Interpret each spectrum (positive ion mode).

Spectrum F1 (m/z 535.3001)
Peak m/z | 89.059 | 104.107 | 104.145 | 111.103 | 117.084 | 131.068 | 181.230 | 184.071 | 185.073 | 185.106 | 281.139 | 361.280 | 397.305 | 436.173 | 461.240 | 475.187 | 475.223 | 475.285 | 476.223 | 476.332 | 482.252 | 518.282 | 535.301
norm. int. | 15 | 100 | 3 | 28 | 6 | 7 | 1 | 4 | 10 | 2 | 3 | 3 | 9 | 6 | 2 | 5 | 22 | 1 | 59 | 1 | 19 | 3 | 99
Small ions: 104.107 C5H14NO+, 89.059 C4H9O2+. Possible markers: 104.107 (choline), 89.059 (polyethylene glycol unit). Observed at 478 s.

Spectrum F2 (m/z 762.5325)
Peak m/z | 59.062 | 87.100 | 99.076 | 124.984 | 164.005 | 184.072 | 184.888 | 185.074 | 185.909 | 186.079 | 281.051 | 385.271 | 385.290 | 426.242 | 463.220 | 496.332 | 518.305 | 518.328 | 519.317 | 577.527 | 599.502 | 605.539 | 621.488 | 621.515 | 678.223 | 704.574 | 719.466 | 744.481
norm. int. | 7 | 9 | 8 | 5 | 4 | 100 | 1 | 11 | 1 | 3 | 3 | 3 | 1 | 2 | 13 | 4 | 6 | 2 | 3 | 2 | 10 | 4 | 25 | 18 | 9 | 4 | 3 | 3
assignment | - | - | - | - | - | C5H15NO4P+ | - | - | - | - | - | - | - | - | - | - | C22H49NO10P+ | - | - | - | - | - | - | C38H69O6+ | - | - | - | -
Best ion formula, uncertain: C40H77NO10P+. Class: Glycerophospholipids. Confidence 0.84. Observed at 464 s.

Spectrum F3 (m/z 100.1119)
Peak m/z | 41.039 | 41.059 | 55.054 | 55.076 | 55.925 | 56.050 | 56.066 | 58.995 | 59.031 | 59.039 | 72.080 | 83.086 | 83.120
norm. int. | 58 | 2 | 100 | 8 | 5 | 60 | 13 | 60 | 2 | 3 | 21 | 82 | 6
assignment | C3H5+ (loss of C3H9N) | - | C4H7+ (loss of C2H7N) | - | - | C3H6N+ (loss of C3H8) | - | - | - | - | C4H10N+ (loss of C2H4) | C6H11+ (loss of NH3) | -
Tentatively Cyclohexylamine, NC1CCCCC1 (C6H13N, [M+H]+). Confidence 0.56. Observed at 452 s.
Ranked candidates for C6H13N [M+H]+: 56% Cyclohexylamine, NC1CCCCC1; 44% not listed

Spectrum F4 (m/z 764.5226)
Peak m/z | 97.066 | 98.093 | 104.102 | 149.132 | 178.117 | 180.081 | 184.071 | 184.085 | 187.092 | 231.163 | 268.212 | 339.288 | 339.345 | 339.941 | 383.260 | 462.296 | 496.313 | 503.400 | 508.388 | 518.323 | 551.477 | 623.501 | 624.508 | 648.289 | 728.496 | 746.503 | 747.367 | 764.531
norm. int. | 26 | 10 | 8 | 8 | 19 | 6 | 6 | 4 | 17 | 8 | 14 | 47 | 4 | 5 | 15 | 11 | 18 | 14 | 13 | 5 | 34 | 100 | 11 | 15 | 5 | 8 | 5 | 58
Best ion formula, uncertain: C43H75NO8P+. Observed at 492 s.

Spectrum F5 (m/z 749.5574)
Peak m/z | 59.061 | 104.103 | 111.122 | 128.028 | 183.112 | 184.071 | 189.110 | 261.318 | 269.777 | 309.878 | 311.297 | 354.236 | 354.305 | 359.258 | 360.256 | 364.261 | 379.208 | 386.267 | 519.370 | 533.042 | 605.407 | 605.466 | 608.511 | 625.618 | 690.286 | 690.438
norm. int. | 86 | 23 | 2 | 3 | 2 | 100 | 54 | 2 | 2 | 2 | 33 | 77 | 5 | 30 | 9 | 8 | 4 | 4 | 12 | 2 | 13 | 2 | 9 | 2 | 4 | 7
assignment | C2H7N2+ | - | - | - | - | - | - | - | - | - | C20H39O2+ | - | - | - | C22H34NO3+ | - | - | - | - | - | C34H58N2O5P+ | - | - | - | - | -
Best ion formula, uncertain: C43H78N2O6P+. Confidence 0.58. Observed at 502 s.

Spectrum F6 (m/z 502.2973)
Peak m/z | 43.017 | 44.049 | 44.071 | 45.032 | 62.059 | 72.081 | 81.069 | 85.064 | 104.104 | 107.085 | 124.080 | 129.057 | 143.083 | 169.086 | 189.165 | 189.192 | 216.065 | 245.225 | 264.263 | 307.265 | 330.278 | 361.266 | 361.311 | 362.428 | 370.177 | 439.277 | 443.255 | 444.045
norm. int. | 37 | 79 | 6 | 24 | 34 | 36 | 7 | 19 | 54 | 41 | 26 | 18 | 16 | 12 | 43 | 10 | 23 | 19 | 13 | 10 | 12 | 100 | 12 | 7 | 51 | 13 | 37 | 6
Small ions: 72.081 C4H10N+, 62.059 C2H8NO+, 45.032 C2H5O+, 44.049 C2H6N+, 43.017 C2H3O+. Observed at 421 s.

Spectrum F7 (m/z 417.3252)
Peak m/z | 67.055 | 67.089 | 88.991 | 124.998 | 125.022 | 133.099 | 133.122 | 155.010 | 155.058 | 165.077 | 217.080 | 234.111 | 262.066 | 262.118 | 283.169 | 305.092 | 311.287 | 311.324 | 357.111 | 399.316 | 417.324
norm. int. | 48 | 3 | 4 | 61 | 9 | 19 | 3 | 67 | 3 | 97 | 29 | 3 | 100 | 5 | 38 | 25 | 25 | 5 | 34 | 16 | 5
Precursor loses H2O to 399.316. Small ions: 67.055 C5H7+. Observed at 456 s.

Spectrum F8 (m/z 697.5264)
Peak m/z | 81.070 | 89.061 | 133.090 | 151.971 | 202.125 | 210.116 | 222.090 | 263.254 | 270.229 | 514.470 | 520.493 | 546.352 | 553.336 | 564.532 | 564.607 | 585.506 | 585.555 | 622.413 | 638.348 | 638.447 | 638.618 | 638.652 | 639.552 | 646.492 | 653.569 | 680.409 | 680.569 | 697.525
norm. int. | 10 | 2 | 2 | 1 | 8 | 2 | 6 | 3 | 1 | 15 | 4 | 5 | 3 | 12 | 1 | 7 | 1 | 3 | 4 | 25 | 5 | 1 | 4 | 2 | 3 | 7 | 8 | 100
Small ions: 89.061 C4H9O2+, 81.070 C6H9+. Observed at 402 s.

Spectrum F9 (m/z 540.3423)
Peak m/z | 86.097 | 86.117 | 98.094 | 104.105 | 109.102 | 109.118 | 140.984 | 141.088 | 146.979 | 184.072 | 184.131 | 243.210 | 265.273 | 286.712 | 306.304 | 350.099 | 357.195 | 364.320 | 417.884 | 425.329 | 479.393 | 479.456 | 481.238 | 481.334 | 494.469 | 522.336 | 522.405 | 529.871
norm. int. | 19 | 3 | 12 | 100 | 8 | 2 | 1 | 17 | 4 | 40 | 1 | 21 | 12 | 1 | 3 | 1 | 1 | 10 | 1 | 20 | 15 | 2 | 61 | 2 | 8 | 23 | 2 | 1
Precursor loses H2O to 522.336. Small ions: 109.102 C8H13+, 86.097 C5H12N+. Observed at 430 s.

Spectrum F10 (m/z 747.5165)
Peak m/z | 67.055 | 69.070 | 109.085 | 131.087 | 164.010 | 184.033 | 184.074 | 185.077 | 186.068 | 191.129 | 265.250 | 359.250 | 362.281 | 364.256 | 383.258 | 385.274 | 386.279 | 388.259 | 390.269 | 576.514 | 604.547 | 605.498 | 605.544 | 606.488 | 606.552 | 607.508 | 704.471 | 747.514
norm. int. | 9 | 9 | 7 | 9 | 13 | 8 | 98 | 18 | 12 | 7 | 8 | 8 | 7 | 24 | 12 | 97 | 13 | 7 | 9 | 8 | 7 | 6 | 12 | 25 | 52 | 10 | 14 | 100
Small ions: 69.070 C5H9+, 67.055 C5H7+. Observed at 397 s.

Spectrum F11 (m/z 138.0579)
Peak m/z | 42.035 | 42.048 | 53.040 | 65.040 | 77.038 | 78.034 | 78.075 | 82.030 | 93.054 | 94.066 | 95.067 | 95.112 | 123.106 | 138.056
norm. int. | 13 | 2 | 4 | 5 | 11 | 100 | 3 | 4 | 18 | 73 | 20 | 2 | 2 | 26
Small ions: 94.066 C6H8N+. Observed at 514 s.

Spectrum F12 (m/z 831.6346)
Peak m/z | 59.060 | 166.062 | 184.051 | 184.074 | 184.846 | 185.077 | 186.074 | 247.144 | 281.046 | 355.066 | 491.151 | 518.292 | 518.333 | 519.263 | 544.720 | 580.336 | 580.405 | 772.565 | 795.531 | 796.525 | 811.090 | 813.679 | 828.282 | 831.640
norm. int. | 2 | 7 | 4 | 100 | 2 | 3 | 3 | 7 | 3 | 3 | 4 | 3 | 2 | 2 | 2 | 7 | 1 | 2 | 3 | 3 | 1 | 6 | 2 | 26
Best ion formula, uncertain: C47H89N2NaO6P+. This ion alone may not settle the call. Confidence 0.65. Observed at 536 s.

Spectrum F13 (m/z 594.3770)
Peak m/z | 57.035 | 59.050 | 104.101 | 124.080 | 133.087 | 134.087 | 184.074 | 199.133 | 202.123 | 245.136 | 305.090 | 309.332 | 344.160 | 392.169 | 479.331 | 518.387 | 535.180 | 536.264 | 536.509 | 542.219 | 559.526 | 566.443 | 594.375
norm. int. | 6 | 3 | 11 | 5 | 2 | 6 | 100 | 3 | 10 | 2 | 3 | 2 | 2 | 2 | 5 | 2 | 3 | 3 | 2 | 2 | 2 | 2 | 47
assignment | C3H5O+ | - | - | - | - | - | C5H15NO4P+ | - | C13H16NO+ | - | - | - | - | - | C28H48O4P+ | - | - | - | - | - | - | - | C29H57NO9P+ precursor
A weak lead: PC 21:1;O, C29H56NO9P, [M+H]+. Confidence 0.52. Observed at 481 s.

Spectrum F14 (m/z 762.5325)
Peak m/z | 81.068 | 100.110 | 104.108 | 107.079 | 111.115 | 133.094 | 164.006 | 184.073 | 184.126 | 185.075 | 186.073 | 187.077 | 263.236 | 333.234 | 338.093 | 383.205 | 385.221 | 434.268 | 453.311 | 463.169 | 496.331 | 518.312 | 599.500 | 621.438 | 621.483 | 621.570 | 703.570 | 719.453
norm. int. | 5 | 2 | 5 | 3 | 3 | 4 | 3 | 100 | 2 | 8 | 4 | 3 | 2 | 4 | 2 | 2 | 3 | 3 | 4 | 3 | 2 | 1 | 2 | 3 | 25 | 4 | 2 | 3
assignment | C6H9+ | - | C5H14NO+ | - | - | - | - | C5H15NO4P+ | - | - | - | - | - | - | - | - | - | - | - | - | - | - | - | - | C34H70O7P+ | - | - | -
Likely the lipid PS 34:1 (C40H76NO10P, [M+H]+). Confidence 0.82. Observed at 426 s.

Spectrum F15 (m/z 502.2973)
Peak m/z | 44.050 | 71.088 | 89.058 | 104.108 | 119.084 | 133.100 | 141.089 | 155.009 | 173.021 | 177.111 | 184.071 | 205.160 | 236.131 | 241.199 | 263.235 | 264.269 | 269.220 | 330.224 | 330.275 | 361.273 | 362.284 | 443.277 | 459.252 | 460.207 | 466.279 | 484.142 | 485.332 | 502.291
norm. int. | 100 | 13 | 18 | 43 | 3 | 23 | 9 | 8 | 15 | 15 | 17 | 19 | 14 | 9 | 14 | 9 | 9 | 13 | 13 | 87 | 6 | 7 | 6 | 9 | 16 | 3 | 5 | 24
Precursor loses 2 H2O to 466.279. Small ions: 104.108 C5H14NO+, 44.050 C2H6N+. Possible markers: 104.108 (choline). Observed at 460 s.

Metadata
Sample origin: Homo sapiens
Mass spectrometer: 6545 Q-TOF LC/MS
Gradient duration: 120 min
Dose: 10 uL injection
Project: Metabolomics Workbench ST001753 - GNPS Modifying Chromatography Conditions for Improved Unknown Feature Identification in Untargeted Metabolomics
